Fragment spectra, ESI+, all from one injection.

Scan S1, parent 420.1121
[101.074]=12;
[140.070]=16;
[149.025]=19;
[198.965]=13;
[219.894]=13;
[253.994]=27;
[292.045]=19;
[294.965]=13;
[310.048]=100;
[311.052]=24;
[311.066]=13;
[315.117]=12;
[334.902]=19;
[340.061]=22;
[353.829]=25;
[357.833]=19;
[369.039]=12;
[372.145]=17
Candidate ion formulas, none certain: C18H21F3NO5S+ (68% of fragment height). The first would be C18H20F3NO5S as [M+H]+. Retention 14.4 min.

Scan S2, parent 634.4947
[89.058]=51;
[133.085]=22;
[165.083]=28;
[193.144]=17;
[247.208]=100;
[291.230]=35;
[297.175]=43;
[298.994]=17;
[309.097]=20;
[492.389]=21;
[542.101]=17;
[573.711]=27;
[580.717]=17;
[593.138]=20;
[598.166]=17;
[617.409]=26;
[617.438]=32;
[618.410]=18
By mass alone: 89.058 C4H9O2+. Often a marker: 89.058 (polyethylene glycol unit); isomers are possible. Retention 14.6 min.

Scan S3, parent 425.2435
[83.091]=10;
[89.060]=9 = C4H9O2+;
[94.943]=9;
[133.088]=24 = C6H13O3+;
[163.171]=10;
[187.034]=9;
[191.131]=14;
[221.087]=12;
[225.077]=10;
[239.148]=100;
[240.155]=15;
[249.092]=9;
[342.888]=11;
[365.198]=16;
[366.195]=15;
[373.836]=10;
[381.901]=12;
[387.253]=10
Tentative composition C18H34N4NaO6+. This spectrum alone may not be enough to confirm it. Retention 14.8 min.

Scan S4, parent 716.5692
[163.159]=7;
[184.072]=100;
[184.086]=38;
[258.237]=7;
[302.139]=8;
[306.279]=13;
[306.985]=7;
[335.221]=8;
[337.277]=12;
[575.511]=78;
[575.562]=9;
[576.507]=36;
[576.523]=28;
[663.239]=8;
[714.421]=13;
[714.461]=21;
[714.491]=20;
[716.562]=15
Candidate ion formulas, none certain: C40H79NO7P+ (75% of fragment height). Retention 14.8 min.

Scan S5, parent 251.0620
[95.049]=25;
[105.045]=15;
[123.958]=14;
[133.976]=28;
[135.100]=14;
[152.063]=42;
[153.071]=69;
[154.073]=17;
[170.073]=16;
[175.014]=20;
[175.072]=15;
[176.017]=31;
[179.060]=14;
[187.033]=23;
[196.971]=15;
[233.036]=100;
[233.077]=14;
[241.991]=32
Not annotated. Retention 15.0 min.

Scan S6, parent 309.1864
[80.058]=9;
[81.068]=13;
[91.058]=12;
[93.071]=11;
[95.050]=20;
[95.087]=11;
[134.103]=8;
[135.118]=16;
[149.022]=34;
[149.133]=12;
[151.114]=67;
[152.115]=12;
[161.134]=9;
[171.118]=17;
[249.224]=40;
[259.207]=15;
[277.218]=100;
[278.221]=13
By mass alone: 135.118 C10H15+, 95.087 C7H11+, 93.071 C7H9+. Retention 15.0 min.

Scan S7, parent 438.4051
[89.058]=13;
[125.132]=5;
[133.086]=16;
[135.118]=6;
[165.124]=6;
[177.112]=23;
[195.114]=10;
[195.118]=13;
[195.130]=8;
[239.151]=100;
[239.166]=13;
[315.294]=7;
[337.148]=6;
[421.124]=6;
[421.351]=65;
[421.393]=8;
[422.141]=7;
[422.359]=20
By mass alone: 135.118 C10H15+, 125.132 C9H17+, 89.058 C4H9O2+. Retention 15.1 min.

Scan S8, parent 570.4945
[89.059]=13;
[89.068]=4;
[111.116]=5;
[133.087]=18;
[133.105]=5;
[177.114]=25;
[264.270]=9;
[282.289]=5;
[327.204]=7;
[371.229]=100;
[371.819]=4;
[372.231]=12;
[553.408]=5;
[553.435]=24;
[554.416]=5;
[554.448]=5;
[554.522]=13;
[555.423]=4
By mass alone: 111.116 C8H15+, 89.059 C4H9O2+. Retention 15.1 min.

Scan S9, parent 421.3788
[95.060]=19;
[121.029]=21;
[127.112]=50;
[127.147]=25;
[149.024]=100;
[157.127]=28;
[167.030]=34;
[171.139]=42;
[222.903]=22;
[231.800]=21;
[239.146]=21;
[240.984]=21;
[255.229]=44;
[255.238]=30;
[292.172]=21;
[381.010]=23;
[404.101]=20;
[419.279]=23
By mass alone: 127.147 C9H19+. Retention 15.2 min.

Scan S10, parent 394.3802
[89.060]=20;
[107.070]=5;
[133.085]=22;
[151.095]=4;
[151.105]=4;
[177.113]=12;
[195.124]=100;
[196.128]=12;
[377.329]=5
By mass alone: 107.070 C4H11O3+, 89.060 C4H9O2+. Often a marker: 89.060 (polyethylene glycol unit); isomers are possible. Retention 15.2 min.

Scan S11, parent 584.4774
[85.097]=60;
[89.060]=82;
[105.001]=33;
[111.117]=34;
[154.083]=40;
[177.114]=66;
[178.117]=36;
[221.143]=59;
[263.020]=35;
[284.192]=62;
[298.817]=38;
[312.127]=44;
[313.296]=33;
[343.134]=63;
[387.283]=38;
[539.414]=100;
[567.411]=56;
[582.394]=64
Tentative composition C30H66NO9+. Retention 15.2 min.

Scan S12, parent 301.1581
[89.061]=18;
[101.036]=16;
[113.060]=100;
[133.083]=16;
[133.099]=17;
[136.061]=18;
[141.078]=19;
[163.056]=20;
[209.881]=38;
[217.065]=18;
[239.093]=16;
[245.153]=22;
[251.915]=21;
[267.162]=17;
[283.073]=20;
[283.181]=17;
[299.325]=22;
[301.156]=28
By mass alone: 89.061 C4H9O2+. Often a marker: 89.061 (polyethylene glycol unit); isomers are possible. Retention 15.4 min.

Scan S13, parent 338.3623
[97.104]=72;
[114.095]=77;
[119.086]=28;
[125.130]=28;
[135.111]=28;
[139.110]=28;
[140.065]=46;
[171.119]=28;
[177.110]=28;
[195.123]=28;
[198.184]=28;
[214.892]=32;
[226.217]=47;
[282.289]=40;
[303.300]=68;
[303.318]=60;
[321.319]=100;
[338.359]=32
By mass alone: 135.111 C5H15N2O2+. Retention 15.7 min.

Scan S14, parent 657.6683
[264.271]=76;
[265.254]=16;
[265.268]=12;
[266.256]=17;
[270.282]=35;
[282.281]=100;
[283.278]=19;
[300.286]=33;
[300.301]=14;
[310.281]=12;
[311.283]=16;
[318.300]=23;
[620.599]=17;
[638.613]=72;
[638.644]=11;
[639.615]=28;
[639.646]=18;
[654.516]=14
Not annotated. Retention 15.9 min.

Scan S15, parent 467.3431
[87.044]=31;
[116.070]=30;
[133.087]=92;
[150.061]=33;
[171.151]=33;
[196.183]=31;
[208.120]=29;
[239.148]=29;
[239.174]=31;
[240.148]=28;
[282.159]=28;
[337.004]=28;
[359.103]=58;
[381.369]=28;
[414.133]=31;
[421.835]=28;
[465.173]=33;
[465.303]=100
By mass alone: 116.070 C5H10NO2+, 87.044 C4H7O2+. Retention 16.0 min.
